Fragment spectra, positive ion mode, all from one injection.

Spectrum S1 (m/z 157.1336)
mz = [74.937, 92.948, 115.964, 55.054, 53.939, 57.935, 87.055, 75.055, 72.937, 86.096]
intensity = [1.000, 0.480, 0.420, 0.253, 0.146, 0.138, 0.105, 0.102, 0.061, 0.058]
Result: Composition C8H17N2O+; not identified further. This ion alone may not settle the call. Some main peaks are unassigned, so the spectrum may be mixed. Observed at 232 s.

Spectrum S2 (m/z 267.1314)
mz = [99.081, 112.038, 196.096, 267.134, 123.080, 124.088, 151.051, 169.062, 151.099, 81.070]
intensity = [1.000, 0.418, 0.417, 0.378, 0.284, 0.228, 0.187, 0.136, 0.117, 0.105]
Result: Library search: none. No confident formula. Low-mass fragments fit 99.081 C6H11O+, 81.070 C6H9+. Observed at 199 s.

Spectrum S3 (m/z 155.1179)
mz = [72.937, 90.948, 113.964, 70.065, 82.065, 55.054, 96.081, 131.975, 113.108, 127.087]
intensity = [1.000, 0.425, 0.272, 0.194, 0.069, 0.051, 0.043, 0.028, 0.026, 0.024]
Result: Best ion formula, uncertain: C8H15N2O+. Some main peaks are unassigned, so the spectrum may be mixed. Observed at 254 s.

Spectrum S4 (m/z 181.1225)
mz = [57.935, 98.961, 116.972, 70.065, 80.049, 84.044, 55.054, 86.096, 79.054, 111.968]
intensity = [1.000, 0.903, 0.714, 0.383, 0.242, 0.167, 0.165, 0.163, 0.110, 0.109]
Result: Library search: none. No confident formula. Low-mass fragments fit 86.096 C5H12N+, 79.054 C6H7+, 55.054 C4H7+. Possible markers: 86.096 (leucine or isoleucine immonium). Observed at 279 s.

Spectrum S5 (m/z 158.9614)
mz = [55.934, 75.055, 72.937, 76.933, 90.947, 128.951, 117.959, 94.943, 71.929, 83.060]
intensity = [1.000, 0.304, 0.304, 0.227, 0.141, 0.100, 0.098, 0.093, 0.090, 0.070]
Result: Reads as inorganic or metal-containing ion. (p = 0.80). Observed at 281 s.

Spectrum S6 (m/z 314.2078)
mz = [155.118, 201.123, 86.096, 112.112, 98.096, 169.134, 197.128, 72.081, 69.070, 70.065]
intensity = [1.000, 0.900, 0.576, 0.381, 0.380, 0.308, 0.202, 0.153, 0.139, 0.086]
ion = ["C8H15N2O+", "C9H17N2O3+", "C5H12N+", "C7H14N+", "C6H12N+", "C9H17N2O+", "C10H17N2O2+", "C4H10N+", "C5H9+", "C4H8N+"]
Result: Ion C15H28N3O4+, likely [M+H]+ of C15H27N3O4; structure open. (p = 0.77). Observed at 220 s.

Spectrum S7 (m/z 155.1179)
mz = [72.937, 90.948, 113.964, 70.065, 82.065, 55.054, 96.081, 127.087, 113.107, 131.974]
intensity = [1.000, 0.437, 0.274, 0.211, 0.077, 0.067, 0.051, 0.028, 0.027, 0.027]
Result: Best ion formula, uncertain: C8H15N2O+. Some main peaks are unassigned, so the spectrum may be mixed. Observed at 227 s.

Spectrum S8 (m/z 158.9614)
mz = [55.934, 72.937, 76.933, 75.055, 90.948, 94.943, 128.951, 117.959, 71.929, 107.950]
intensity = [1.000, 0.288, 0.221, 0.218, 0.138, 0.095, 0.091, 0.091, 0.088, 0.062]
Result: Reads as inorganic or metal-containing ion. (p = 0.80). Observed at 288 s.

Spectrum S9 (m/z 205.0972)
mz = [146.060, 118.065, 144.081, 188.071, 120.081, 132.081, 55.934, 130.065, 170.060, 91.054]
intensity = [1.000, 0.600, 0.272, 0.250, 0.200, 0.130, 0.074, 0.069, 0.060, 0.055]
ion = ["C9H8NO+ (C2H5NO lost)", "C8H8N+ (C3H5NO2 lost)", "C10H10N+ (CH3NO2 lost)", "C11H10NO2+ (NH3 lost)", "C8H10N+ (C3H3NO2 lost)", "C9H10N+ (C2H3NO2 lost)", "", "C9H8N+ (C2H5NO2 lost)", "C11H8NO+ (H2O + NH3 lost)", "C7H7+"]
Result: Ion C11H13N2O2+, likely [M+H]+ of C11H12N2O2; structure open. (p = 0.95). Observed at 263 s.
Candidates for C11H12N2O2 [M+H]+, with the chance of each: Tryptophan, NC(Cc1c[nH]c2ccccc12)C(=O)O (30%) | something else (70%)

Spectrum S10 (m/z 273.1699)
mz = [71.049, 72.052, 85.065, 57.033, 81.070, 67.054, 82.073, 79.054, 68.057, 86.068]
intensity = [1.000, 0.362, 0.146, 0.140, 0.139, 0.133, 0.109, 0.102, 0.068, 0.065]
ion = ["C4H7O+", "", "C5H9O+", "C3H5O+", "C6H9+", "C5H7+", "", "C6H7+", "", ""]
Result: Ion C14H25O5+, likely [M+H]+ of C14H24O5; structure open. (p = 0.78). Observed at 273 s.
Candidates for C14H24O5 [M+H]+, with the chance of each: CC(=O)C=CCCC(C)OC1OC(C)C(O)CC1O (50%) | CC12CC(O)C(C3OCCCC3O)OC1CCCO2 (4%) | something else (46%)

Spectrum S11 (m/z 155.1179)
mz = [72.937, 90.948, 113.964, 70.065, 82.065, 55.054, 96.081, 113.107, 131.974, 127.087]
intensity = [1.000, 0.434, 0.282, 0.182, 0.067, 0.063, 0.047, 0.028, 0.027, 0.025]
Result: Best ion formula, uncertain: C8H15N2O+. Some main peaks are unassigned, so the spectrum may be mixed. Observed at 275 s.

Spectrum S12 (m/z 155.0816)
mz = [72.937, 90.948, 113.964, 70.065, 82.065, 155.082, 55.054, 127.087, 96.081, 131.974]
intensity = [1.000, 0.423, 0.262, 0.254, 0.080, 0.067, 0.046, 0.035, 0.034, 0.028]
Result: Best ion formula, uncertain: C7H11N2O2+. Some main peaks are unassigned, so the spectrum may be mixed. Observed at 246 s.

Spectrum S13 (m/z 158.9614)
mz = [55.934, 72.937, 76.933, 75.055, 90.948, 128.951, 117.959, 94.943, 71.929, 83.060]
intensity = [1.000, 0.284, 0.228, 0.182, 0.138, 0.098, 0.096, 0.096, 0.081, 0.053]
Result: Reads as inorganic or metal-containing ion. (p = 0.80). Observed at 291 s.

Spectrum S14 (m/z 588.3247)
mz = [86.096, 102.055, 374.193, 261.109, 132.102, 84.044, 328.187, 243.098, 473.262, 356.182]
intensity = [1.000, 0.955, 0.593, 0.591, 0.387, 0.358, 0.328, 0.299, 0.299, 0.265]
ion = ["C5H12N+", "C4H8NO2+", "", "C10H17N2O6+", "C6H14NO2+", "C4H6NO+", "C15H26N3O5+", "C10H15N2O5+", "", "C16H26N3O6+"]
Result: Best ion formula, uncertain: C26H46N5O10+. (p = 0.63). Observed at 241 s.
Candidates for C26H45N5O10 [M+H]+, with the chance of each: CCC(C)C(NC(=O)C(N)CCC(=O)O)C(=O)NC(CC(C)C)C(=O)NC(CC(=O)O)C(=O)NC(C(=O)O)C(C)C (29%) | something else (71%)

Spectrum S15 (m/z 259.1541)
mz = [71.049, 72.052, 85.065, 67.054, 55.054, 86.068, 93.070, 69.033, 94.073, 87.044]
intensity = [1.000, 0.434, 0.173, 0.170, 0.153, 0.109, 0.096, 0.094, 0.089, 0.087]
ion = ["C4H7O+", "", "C5H9O+", "C5H7+", "C4H7+", "", "C7H9+", "C4H5O+", "", "C4H7O2+"]
Result: Ion C13H23O5+, likely [M+H]+ of C13H22O5; structure open. (p = 0.79). Observed at 228 s.

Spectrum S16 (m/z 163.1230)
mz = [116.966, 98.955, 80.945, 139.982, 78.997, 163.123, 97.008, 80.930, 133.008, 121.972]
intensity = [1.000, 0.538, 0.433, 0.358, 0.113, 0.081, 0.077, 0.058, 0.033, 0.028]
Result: Composition C10H15N2+; not identified further. Possibly formed in the source. Some main peaks are unassigned, so the spectrum may be mixed. Observed at 276 s.

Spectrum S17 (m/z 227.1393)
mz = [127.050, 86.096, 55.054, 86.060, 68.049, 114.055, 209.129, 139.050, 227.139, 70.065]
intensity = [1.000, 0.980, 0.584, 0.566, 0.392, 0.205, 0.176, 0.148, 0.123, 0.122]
ion = ["C5H7N2O2+", "C5H12N+", "C4H7+", "C4H8NO+", "C4H6N+", "C5H8NO2+", "C11H17N2O2+ (H2O lost)", "C6H7N2O2+ (C5H12O lost)", "C11H19N2O3+ precursor", "C4H8N+"]
Result: Tentatively cyclo(L-Leu-L-4-Hyp), CC(C)CC1NC(=O)C2CC(O)CN2C1=O or a related isomer (C11H18N2O3, [M+H]+). (p = 0.66). Observed at 286 s.
Candidates for C11H18N2O3 [M+H]+, with the chance of each: cyclo(L-Leu-L-4-Hyp), CC(C)CC1NC(=O)C2CC(O)CN2C1=O (40%) | CC(C)CC1NC(=O)C2C(O)CCN2C1=O (26%) | CCC(C)C1NC(=O)C2C(O)CCN2C1=O (5%) | CCC(C)C1NC(=O)C2CCC(O)N2C1=O (4%) | CC(C)CC1N=C(O)C2CCC(O)N2C1=O (3%) | something else (22%)

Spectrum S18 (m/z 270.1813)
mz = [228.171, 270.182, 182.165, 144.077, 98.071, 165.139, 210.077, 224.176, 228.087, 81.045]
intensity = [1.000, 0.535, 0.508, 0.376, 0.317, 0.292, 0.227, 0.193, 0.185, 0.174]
ion = ["C11H22N3O2+ (C2H2O lost)", "C13H24N3O3+ precursor", "C10H20N3+ (C3H4O3 lost)", "C5H10N3O2+", "C4H8N3+", "C10H17N2+", "", "C12H22N3O+ (CH2O2 lost)", "", "C4H5N2+"]
Result: Ion C13H24N3O3+, likely [M+H]+ of C13H23N3O3; structure open. Class: Carboxylic acids and derivatives. (p = 0.75). Observed at 251 s.

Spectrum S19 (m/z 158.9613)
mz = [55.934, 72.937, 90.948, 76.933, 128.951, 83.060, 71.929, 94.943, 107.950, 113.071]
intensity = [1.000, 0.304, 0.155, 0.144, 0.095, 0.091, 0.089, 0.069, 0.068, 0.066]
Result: Reads as inorganic or metal-containing ion. (p = 0.80). Observed at 197 s.

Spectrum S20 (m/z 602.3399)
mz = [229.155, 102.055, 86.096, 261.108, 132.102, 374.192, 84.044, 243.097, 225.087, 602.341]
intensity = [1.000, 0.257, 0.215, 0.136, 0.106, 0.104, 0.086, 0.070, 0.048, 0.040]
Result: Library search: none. No confident formula. Low-mass fragments fit 132.102 C6H14NO2+, 102.055 C4H8NO2+, 86.096 C5H12N+, 84.044 C4H6NO+. Possible markers: 86.096 (leucine or isoleucine immonium). Observed at 264 s.

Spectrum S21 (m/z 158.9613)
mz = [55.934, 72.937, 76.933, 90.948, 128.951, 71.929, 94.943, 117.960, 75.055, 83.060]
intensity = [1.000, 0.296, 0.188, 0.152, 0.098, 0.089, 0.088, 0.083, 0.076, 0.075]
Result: Reads as inorganic or metal-containing ion. (p = 0.80). Observed at 252 s.

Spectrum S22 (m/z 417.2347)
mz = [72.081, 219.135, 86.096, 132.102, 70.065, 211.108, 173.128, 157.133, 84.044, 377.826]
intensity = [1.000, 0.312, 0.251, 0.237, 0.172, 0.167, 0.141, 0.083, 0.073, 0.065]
ion = ["C4H10N+", "C9H19N2O4+", "C5H12N+", "C6H14NO2+", "C4H8N+", "C10H15N2O3+", "C8H17N2O2+", "C8H17N2O+", "C4H6NO+", ""]
Result: Best ion formula, uncertain: C18H33N4O7+. (p = 0.61). Observed at 260 s.

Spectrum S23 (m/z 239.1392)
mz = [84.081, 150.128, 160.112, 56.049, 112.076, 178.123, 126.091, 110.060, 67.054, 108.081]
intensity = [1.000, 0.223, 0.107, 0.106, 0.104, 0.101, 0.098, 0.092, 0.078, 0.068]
ion = ["C5H10N+", "C10H16N+ (C2H3NO3 lost)", "C11H14N+ (CH5NO3 lost)", "C3H6N+", "C6H10NO+", "C11H16NO+ (CH3NO2 lost)", "C7H12NO+", "C6H8NO+", "C5H7+", "C7H10N+"]
Result: Best ion formula, uncertain: C12H19N2O3+. (p = 0.81). Observed at 193 s.

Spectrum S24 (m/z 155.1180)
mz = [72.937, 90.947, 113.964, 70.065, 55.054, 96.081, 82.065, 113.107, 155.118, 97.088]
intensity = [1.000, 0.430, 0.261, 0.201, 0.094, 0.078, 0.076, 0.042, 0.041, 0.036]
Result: Best ion formula, uncertain: C8H15N2O+. Some main peaks are unassigned, so the spectrum may be mixed. Observed at 261 s.

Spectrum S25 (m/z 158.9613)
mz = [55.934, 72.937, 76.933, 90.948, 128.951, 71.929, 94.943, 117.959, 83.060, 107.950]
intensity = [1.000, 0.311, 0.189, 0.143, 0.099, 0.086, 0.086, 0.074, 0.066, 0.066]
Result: Reads as inorganic or metal-containing ion. (p = 0.80). Observed at 240 s.

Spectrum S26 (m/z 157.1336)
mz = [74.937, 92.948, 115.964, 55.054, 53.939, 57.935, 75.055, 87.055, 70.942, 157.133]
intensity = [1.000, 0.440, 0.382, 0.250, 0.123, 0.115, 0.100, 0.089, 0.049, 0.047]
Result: Composition C8H17N2O+; not identified further. This ion alone may not settle the call. Some main peaks are unassigned, so the spectrum may be mixed. Observed at 251 s.

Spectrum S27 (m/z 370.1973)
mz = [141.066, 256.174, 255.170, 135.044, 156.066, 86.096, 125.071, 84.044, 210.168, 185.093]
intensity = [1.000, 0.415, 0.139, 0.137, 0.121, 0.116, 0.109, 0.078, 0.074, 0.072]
ion = ["C6H9N2O2+", "", "C13H23N2O3+", "C8H7O2+", "C7H10NO3+", "C5H12N+", "C6H9N2O+", "C4H6NO+", "", ""]
Result: Best ion formula, uncertain: C17H28N3O6+. (p = 0.73). Observed at 283 s.

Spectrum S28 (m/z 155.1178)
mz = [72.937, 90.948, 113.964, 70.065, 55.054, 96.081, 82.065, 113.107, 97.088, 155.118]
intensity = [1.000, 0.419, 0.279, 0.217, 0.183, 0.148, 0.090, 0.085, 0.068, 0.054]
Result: Best ion formula, uncertain: C8H15N2O+. Some main peaks are unassigned, so the spectrum may be mixed. Observed at 205 s.

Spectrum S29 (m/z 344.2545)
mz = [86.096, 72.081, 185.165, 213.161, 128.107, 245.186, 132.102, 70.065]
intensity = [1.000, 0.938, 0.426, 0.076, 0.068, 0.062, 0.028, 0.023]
ion = ["C5H12N+", "C4H10N+", "C10H21N2O+", "C11H21N2O2+", "C7H14NO+", "C12H25N2O3+ (C5H9NO lost)", "", ""]
Result: Tentatively Val-Leu-Ile, CCC(C)C(NC(=O)C(CC(C)C)NC(=O)C(N)C(C)C)C(=O)O or a related isomer (C17H33N3O4, [M+H]+). Class: Polypeptides. (p = 0.52). Observed at 256 s.
Candidates for C17H33N3O4 [M+H]+, with the chance of each: Val-Ile-Ile, CCC(C)C(NC(=O)C(NC(=O)C(N)C(C)C)C(C)CC)C(=O)O (6%) | Val-Ile-Leu, CCC(C)C(NC(=O)C(N)C(C)C)C(=O)NC(CC(C)C)C(=O)O (4%) | Val-Leu-Ile, CCC(C)C(NC(=O)C(CC(C)C)NC(=O)C(N)C(C)C)C(=O)O (3%) | something else (87%)

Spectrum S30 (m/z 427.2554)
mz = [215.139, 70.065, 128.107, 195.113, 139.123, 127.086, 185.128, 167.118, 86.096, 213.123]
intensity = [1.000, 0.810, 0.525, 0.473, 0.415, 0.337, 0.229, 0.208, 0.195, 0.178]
ion = ["C10H19N2O3+", "C4H8N+", "C7H14NO+", "C10H15N2O2+", "C8H15N2+", "C6H11N2O+", "C9H17N2O2+", "C9H15N2O+", "C5H12N+", "C10H17N2O3+"]
Result: Ion C20H35N4O6+, likely [M+H]+ of C20H34N4O6; structure open. Class: Polypeptides. (p = 0.88). Observed at 231 s.
Candidates for C20H34N4O6 [M+H]+, with the chance of each: CC(=O)NC(CC(C)C)C(=O)NCC(=O)N1CCCC1C(=O)NC(C(=O)O)C(C)C (in silico) (12%) | something else (88%)

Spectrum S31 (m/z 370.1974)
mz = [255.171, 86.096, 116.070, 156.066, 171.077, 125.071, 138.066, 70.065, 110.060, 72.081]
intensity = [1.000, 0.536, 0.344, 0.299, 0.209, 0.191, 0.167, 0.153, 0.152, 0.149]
ion = ["C13H23N2O3+", "C5H12N+", "C5H10NO2+", "C7H10NO3+", "C7H11N2O3+", "C6H9N2O+", "C6H8N3O+", "C4H8N+", "C6H8NO+", "C4H10N+"]
Result: Best ion formula, uncertain: C17H28N3O6+. This scan alone may not settle the call. (p = 0.70). Observed at 291 s.

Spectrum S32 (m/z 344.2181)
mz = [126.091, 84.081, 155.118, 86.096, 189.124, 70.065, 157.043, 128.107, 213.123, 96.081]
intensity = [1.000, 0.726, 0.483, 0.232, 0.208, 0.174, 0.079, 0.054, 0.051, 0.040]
ion = ["C7H12NO+", "C5H10N+", "C8H15N2O+", "C5H12N+", "C8H17N2O3+", "C4H8N+", "", "C7H14NO+", "C10H17N2O3+", ""]
Result: Ion C16H30N3O5+, likely [M+H]+ of C16H29N3O5; structure open. This ion alone may not settle the call. (p = 0.84). Observed at 223 s.

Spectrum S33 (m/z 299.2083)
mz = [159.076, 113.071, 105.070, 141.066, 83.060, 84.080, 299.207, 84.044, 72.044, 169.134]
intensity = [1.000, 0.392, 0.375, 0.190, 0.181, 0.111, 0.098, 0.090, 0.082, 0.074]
ion = ["C6H11N2O3+", "C5H9N2O+", "C8H9+", "C6H9N2O2+", "C4H7N2+", "C5H10N+", "C14H27N4O3+ precursor", "C4H6NO+", "C3H6NO+", "C9H17N2O+"]
Result: Best ion formula, uncertain: C14H27N4O3+. (p = 0.81). Observed at 250 s.

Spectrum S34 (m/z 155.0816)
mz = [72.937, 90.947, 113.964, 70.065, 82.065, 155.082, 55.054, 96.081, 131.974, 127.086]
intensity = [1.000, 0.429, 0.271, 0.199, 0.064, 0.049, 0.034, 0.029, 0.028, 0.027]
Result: Best ion formula, uncertain: C7H11N2O2+. Some main peaks are unassigned, so the spectrum may be mixed. Observed at 287 s.

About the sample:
Organism or sample type: Amycolatopsis japonicum
MS platform: Orbitrap ID-X
Preparation in this study: Agar plate cultures sampled spatially; non-targeted LC-MS/MS on Orbitrap ID-X.
Run details: setting: agar plate
Dataset: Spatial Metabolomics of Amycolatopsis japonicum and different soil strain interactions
